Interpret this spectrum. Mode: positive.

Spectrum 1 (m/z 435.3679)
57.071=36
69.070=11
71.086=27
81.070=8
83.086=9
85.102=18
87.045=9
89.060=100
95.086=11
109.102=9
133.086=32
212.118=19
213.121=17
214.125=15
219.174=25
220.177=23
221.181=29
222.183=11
Best ion formula, uncertain: C24H51O6+. Estimated probability 0.58. Observed at 57.1 min.
Chance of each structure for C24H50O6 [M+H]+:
- CCCCCCCCCCCCCCOCCOCCOCCOCCOCCO: 0.38
- not listed: 0.62
Annotated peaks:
- 219.174 = C15H23O+
- 109.102 = C8H13+
- 95.086 = C7H11+
- 87.045 = C4H7O2+
- 85.102 = C6H13+
- 83.086 = C6H11+
- 81.070 = C6H9+
- 71.086 = C5H11+
- 69.070 = C5H9+
- 57.071 = C4H9+

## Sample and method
Species: Nelumbo nucifera
Mass spectrometer: Q Exactive
Study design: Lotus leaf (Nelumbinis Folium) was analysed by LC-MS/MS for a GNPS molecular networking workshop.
Sample metadata: material: leaf; method: Q Exactive
Data set: Workshop molecular network
Keywords: Lotus leaf (Nelumbinis Folium), GNPS
